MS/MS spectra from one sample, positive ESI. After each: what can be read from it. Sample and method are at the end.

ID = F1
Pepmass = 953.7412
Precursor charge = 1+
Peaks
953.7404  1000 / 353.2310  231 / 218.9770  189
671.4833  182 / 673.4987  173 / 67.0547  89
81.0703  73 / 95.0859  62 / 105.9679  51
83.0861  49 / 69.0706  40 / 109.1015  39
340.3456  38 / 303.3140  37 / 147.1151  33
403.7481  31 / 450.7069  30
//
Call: Low-mass fragments fit 109.1015 C8H13+, 95.0859 C7H11+, 83.0861 C6H11+, 81.0703 C6H9+, 67.0547 C5H7+. RT 431 s.

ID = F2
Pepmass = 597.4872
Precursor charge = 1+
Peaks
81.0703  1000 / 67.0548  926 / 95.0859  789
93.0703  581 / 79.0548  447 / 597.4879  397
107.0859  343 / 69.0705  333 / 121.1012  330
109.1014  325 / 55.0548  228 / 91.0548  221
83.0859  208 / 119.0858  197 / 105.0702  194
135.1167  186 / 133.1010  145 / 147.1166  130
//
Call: Ion formula probably C39H65O4+. RT 434 s.
Assigned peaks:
55.0548 C4H7+
67.0548 C5H7+
69.0705 C5H9+
79.0548 C6H7+
81.0703 C6H9+
83.0859 C6H11+
91.0548 C7H7+
93.0703 C7H9+
95.0859 C7H11+
105.0702 C8H9+
107.0859 C8H11+
109.1014 C8H13+
119.0858 C9H11+
121.1012 C9H13+
133.1010 C10H13+
135.1167 C10H15+
147.1166 C11H15+
597.4879 C39H65O4+ (precursor)

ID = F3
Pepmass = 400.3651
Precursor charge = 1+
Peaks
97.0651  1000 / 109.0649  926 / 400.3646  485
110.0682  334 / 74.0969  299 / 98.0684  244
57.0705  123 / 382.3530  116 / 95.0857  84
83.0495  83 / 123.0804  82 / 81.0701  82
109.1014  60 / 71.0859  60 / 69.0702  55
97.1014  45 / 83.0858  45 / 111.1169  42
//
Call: Ion formula probably C28H47O+. What was isolated is the M+1 isotope of that ion. Estimated probability 0.68. RT 437 s.

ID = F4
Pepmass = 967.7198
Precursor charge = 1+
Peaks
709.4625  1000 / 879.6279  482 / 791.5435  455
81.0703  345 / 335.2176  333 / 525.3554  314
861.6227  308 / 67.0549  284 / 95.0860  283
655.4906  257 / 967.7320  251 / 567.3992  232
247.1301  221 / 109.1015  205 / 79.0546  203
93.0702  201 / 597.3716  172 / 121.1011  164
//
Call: Low-mass fragments fit 121.1011 C9H13+, 109.1015 C8H13+, 95.0860 C7H11+, 93.0702 C7H9+, 81.0703 C6H9+, 79.0546 C6H7+. RT 442 s.

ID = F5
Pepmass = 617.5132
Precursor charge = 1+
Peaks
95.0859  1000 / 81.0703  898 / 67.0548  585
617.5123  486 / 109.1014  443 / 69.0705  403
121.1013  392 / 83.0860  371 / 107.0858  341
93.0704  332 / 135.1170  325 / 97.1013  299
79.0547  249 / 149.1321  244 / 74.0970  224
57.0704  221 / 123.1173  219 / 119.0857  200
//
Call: Ion formula probably C39H69O5+. RT 465 s.
Assigned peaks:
57.0704 C4H9+
67.0548 C5H7+
69.0705 C5H9+
79.0547 C6H7+
81.0703 C6H9+
83.0860 C6H11+
93.0704 C7H9+
95.0859 C7H11+
97.1013 C7H13+
107.0858 C8H11+
109.1014 C8H13+
119.0857 C9H11+
121.1013 C9H13+
123.1173 C9H15+
135.1170 C10H15+
149.1321 C11H17+
617.5123 C39H69O5+ (precursor)

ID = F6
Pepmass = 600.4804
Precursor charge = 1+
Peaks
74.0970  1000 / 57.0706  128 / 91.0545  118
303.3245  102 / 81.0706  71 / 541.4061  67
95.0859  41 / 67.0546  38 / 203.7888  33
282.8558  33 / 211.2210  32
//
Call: Formula candidates: C38H66NO2S+, score 0.53. If right, neutral C38H65NO2S, [M+H]+. Assuming C38H66NO2S+: fragment formulas: 95.0859 C7H11+, 91.0545 C7H7+, 81.0706 C6H9+, 74.0970 C4H12N+, 57.0706 C4H9+. RT 466 s.

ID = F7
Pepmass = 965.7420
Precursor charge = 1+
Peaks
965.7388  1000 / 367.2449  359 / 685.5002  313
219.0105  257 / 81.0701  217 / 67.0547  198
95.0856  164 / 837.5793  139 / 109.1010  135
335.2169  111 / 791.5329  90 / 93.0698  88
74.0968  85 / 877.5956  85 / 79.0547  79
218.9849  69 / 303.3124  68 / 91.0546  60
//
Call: Low-mass fragments fit 109.1010 C8H13+, 95.0856 C7H11+, 93.0698 C7H9+, 91.0546 C7H7+, 81.0701 C6H9+, 79.0547 C6H7+, 74.0968 C4H12N+, 67.0547 C5H7+. Commonly read as 91.0546 (benzyl or tropylium), though other structures fit. RT 466 s.

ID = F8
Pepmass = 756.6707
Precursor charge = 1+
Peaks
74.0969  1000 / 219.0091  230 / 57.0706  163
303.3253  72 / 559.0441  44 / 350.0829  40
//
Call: Formula candidates: C45H90NO7+, score 0.47. Low-mass fragments fit 74.0969 C4H12N+. RT 472 s.

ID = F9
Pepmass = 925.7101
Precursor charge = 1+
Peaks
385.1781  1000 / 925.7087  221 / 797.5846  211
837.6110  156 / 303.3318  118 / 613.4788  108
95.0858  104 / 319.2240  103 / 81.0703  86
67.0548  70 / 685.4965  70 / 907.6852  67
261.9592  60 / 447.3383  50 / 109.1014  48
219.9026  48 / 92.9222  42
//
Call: Low-mass fragments fit 95.0858 C7H11+, 81.0703 C6H9+, 67.0548 C5H7+. RT 477 s.

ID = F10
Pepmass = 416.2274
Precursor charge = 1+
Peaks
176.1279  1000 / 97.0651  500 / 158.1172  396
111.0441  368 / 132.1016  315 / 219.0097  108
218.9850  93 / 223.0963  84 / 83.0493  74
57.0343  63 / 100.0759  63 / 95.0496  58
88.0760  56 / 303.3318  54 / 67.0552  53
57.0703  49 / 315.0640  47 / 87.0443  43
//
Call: Ion formula probably C20H34NO8+. Estimated probability 0.84. RT 477 s.
Assigned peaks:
57.0343 C3H5O+
57.0703 C4H9+
67.0552 C5H7+
83.0493 C5H7O+
87.0443 C4H7O2+
88.0760 C4H10NO+
95.0496 C6H7O+
97.0651 C6H9O+
100.0759 C5H10NO+
111.0441 C6H7O2+
132.1016 C6H14NO2+
158.1172 C8H16NO2+
176.1279 C8H18NO3+
223.0963 C12H15O4+

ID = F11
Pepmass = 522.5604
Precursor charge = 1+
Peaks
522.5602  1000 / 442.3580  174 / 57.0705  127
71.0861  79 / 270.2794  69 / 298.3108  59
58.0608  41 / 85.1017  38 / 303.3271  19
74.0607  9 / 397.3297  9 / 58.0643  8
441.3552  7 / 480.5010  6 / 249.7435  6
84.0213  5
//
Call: Ion C35H72NO+, likely [M+H]+ of C35H71NO; structure open. This scan alone may not settle the call. Estimated probability 0.79. RT 479 s.
Assigned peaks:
57.0705 C4H9+
58.0643 C3H8N+
71.0861 C5H11+
74.0607 C3H8NO+
85.1017 C6H13+
270.2794 C17H36NO+
298.3108 C19H40NO+
522.5602 C35H72NO+ (precursor)

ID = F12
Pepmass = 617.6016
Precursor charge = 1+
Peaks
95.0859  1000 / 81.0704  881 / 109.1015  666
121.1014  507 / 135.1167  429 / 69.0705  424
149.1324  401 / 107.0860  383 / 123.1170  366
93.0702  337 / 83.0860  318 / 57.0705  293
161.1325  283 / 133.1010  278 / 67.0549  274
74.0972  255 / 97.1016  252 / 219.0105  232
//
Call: Low-mass fragments fit 161.1325 C12H17+, 149.1324 C11H17+, 135.1167 C10H15+, 133.1010 C10H13+, 123.1170 C9H15+, 121.1014 C9H13+, 109.1015 C8H13+, 107.0860 C8H11+, 97.1016 C7H13+, 95.0859 C7H11+, 93.0702 C7H9+, 83.0860 C6H11+, 81.0704 C6H9+. RT 480 s.

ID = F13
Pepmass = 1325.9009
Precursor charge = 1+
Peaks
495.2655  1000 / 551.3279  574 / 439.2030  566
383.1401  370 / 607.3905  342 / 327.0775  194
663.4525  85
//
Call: [2M+H]+ of C42H63O4P; a weak lead is Tris(2,4-di-tert-butylphenyl)phosphate, CC(C)(C)c1ccc(OP(=O)(Oc2ccc(C(C)(C)C)cc2C(C)(C)C)Oc2ccc(C(C)(C)C)cc2C(C)(C)C)c(C(C)(C)C)c1 or something close to it. Another ion of the same compound would help confirm this. Estimated probability 0.53. RT 481 s.
Assigned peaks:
327.0775 C18H16O4P+
383.1401 C22H24O4P+
439.2030 C26H32O4P+

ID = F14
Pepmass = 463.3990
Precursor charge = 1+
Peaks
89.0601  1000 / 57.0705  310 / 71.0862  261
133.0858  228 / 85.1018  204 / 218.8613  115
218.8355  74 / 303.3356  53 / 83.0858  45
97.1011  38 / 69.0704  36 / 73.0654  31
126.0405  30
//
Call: [M+H]+ of C26H54O6; a weak lead is CCCCCCCCCCCCOCCOCCOCCOCCOCCOCCCC or something close to it. Likely class: Organooxygen compounds. Estimated probability 0.52. RT 485 s.
Assigned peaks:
57.0705 C4H9+
71.0862 C5H11+
83.0858 C6H11+
85.1018 C6H13+
Structure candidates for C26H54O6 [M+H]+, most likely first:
CCCCCCCCCCCCOCCOCCOCCOCCOCCOCCCC (0.33)
2-[2-[2-[2-(2-hexadecoxyethoxy)ethoxy]ethoxy]ethoxy]ethanol, CCCCCCCCCCCCCCCCOCCOCCOCCOCCOCCO (0.15)
CCCCCCCCCCOCCOCCOCCOCCOCCOCCCCCC (0.04)
other (0.48)

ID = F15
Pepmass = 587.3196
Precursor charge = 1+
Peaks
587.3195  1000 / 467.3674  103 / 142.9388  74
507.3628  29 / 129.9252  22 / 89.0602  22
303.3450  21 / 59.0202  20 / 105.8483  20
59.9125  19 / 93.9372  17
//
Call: Neutral losses: SO3 to 507.3628. Low-mass fragments fit 89.0602 C4H9O2+. Commonly read as 89.0602 (polyethylene glycol unit), though other structures fit. RT 489 s.

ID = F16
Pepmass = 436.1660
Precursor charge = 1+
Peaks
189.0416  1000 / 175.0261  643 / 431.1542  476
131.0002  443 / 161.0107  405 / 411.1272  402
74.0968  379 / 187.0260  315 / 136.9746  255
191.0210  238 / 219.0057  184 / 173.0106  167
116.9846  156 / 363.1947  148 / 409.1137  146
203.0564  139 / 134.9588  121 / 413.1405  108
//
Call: Low-mass fragments fit 74.0968 C4H12N+. RT 492 s.

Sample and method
Source: Streptomyces sp.
MS platform: Q Exactive HF
Method: high mass range acquisition
Dataset: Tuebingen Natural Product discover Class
Keywords: Natural compounds, Streptomyces
MassIVE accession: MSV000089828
